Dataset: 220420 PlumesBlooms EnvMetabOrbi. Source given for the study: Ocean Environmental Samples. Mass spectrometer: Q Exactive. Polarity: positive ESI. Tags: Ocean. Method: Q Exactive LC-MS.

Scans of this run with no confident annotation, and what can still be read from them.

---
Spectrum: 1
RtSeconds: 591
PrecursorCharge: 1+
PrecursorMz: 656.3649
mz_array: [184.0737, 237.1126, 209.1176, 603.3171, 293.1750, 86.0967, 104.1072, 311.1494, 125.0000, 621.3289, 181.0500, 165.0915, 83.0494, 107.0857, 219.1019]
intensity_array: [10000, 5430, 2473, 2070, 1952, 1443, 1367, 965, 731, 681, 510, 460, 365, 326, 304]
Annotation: Candidate ion formulas, none certain: C33H54NO12+ (93% of fragment height). Assuming C33H54NO12+: fragment formulas: 621.3289 C33H49O11+, 603.3171 C33H47O10+, 311.1494 C16H23O6+, 293.1750 C17H25O4+, 237.1126 C13H17O4+, 209.1176 C12H17O3+, 181.0500 C9H9O4+, 165.0915 C10H13O2+.

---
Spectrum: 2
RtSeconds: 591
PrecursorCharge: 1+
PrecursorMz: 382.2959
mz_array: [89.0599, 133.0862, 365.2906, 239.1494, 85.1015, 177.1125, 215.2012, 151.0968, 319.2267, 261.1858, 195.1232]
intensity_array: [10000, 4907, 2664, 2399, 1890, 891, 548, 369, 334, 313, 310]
label: [null, null, null, null, "C6H13+", null, "C13H27O2+", null, null, null, null]
Annotation: Likely formula C22H36O4 ([M+NH4]+, ion C22H40NO4+).

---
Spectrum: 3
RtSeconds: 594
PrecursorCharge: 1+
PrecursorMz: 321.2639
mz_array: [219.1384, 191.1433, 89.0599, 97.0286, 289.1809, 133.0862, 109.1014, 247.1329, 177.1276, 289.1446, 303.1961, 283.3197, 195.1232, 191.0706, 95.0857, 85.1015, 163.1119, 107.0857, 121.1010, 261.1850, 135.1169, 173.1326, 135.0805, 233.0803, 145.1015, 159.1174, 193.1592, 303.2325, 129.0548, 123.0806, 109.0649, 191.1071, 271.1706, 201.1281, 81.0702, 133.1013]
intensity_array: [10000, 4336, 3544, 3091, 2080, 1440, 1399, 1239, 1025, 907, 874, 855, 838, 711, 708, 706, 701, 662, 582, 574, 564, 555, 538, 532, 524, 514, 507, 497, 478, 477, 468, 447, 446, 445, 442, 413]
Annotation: Ion formula C17H37O5+; adduct and structure open. A better scan would help confirm this.

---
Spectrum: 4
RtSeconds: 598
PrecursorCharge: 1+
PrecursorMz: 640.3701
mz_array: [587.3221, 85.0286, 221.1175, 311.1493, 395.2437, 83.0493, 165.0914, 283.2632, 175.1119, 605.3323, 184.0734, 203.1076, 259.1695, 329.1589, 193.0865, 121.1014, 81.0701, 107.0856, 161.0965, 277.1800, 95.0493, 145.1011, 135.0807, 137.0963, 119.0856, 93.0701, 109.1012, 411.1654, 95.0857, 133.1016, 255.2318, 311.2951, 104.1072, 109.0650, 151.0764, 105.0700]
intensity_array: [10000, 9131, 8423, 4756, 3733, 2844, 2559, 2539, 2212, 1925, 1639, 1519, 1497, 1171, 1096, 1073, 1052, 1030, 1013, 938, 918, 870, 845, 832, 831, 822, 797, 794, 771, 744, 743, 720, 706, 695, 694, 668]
label: ["C33H47O9+ loss of 2 H2O + NH3", "C4H5O2+", "C13H17O3+", "C16H23O6+", "C22H35O6+", "C5H7O+", "C10H13O2+", "C18H35O2+", "C12H15O+", "C33H49O10+ loss of H2O + NH3", "C9H12O4+•", "C13H15O2+", "C17H23O2+", null, "C11H13O3+", "C9H13+", "C6H9+", "C8H11+", "C11H13O+", "C17H25O3+", "C6H7O+", "C11H13+", "C9H11O+", "C9H13O+", "C9H11+", "C7H9+", "C8H13+", "C20H27O9+", "C7H11+", "C10H13+", "C16H31O2+", "C20H39O2+", null, "C7H9O+", "C9H11O2+", "C8H9+"]
Annotation: Likely formula C33H50O11 ([M+NH4]+, ion C33H54NO11+).

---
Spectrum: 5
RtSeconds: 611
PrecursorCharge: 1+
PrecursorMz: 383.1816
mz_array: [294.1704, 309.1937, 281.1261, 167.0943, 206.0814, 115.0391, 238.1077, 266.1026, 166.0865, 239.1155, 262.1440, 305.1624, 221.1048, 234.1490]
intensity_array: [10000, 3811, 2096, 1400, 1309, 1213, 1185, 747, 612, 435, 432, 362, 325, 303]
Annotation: Candidate ion formulas, none certain: C18H27N2O7+ (100% of fragment height). Assuming C18H27N2O7+: fragments: 294.1704 C16H24NO4+, 266.1026 C13H16NO5+, 262.1440 C15H20NO3+, 238.1077 C12H16NO4+, 206.0814 C11H12NO3+, 166.0865 C9H12NO2+, 115.0391 C5H7O3+.

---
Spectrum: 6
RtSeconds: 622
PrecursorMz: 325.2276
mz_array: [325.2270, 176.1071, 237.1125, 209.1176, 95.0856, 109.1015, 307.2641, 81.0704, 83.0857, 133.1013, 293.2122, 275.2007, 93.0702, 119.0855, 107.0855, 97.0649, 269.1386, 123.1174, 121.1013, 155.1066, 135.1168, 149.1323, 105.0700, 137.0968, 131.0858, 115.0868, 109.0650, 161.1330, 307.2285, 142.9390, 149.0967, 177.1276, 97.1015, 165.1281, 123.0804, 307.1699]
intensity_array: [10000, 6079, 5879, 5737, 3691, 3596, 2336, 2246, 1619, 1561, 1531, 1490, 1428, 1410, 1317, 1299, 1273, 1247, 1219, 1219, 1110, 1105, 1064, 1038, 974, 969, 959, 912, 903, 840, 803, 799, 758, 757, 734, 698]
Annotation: By mass alone: 165.1281 C11H17O+, 161.1330 C12H17+, 149.1323 C11H17+, 149.0967 C10H13O+, 137.0968 C9H13O+, 135.1168 C10H15+, 133.1013 C10H13+, 131.0858 C10H11+, 123.1174 C9H15+, 123.0804 C8H11O+, 121.1013 C9H13+, 119.0855 C9H11+, 115.0868 C5H11N2O+, 109.1015 C8H13+, 109.0650 C7H9O+, 107.0855 C8H11+, 105.0700 C8H9+, 97.1015 C7H13+, 97.0649 C6H9O+, 95.0856 C7H11+, 93.0702 C7H9+, 83.0857 C6H11+, 81.0704 C6H9+.

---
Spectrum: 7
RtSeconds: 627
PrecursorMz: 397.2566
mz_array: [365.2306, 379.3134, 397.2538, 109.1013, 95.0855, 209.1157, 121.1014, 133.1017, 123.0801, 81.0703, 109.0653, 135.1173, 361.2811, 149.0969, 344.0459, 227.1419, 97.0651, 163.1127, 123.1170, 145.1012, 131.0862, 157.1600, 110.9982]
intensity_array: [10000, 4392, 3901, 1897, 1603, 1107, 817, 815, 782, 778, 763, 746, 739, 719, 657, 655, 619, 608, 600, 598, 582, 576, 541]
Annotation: Neutral losses: CH4O to 365.2306. By mass alone: 145.1012 C11H13+, 135.1173 C10H15+, 133.1017 C10H13+, 131.0862 C10H11+, 123.1170 C9H15+, 123.0801 C8H11O+, 121.1014 C9H13+, 109.1013 C8H13+, 109.0653 C7H9O+, 97.0651 C6H9O+, 95.0855 C7H11+, 81.0703 C6H9+.

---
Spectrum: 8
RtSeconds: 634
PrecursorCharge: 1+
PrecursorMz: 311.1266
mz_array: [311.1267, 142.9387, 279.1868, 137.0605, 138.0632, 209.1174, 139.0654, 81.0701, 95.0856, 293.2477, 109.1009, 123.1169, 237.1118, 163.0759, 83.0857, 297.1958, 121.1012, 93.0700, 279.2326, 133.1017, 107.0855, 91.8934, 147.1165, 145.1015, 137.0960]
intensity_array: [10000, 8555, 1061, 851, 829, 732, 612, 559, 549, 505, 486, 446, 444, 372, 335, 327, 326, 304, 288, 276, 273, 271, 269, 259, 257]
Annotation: By mass alone: 123.1169 C9H15+, 109.1009 C8H13+, 95.0856 C7H11+, 81.0701 C6H9+.

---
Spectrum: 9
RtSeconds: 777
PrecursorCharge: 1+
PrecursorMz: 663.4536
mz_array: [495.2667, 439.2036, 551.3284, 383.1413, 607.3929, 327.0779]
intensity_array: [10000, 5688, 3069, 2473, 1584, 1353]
label: ["C30H40O4P+", "C26H32O4P+", "C34H48O4P+", "C22H24O4P+", "C38H56O4P+ loss of C4H8", "C18H16O4P+"]
Annotation: [M+H]+ of C42H63O4P, probably Tris(2,4-di-tert-butylphenyl)phosphate, CC(C)(C)c1ccc(OP(=O)(Oc2ccc(C(C)(C)C)cc2C(C)(C)C)Oc2ccc(C(C)(C)C)cc2C(C)(C)C)c(C(C)(C)C)c1. Class: Organic phosphoric acids and derivatives.
Possible structures for C42H63O4P [M+H]+ (probability): Tris(2,4-di-tert-butylphenyl)phosphate, CC(C)(C)c1ccc(OP(=O)(Oc2ccc(C(C)(C)C)cc2C(C)(C)C)Oc2ccc(C(C)(C)C)cc2C(C)(C)C)c(C(C)(C)C)c1 (77%); tris(3,5-ditert-butylphenyl) phosphate, CC(C)(C)c1cc(OP(=O)(Oc2cc(C(C)(C)C)cc(C(C)(C)C)c2)Oc2cc(C(C)(C)C)cc(C(C)(C)C)c2)cc(C(C)(C)C)c1 (4%); other (19%)

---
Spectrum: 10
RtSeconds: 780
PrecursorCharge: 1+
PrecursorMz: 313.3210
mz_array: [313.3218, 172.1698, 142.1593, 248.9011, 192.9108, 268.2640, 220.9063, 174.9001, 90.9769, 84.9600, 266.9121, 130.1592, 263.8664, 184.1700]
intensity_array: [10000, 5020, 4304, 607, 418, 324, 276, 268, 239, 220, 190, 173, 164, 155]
label: ["C19H41N2O+ precursor", "C10H22NO+", "C9H20N+", null, null, "C17H34NO+ loss of C2H7N", null, null, null, null, null, null, null, null]
Annotation: Likely formula C19H40N2O ([M+H]+, ion C19H41N2O+). A better scan would help confirm this.
